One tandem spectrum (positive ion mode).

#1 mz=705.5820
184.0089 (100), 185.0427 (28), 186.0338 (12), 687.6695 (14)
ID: Tentative composition C47H77O4+. This scan alone may not settle the call. Much of the strong signal is not assigned to this ion. Retention time: 18.5 min.

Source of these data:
Source: Homo sapiens
Acquired on: LTQ Orbitrap Velos
Study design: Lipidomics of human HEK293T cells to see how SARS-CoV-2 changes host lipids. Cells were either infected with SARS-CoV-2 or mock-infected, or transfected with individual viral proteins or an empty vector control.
Sample: strain: HEK293T; material: cells; time: 48 h; treatment: empty vector control (PLVX)
Title: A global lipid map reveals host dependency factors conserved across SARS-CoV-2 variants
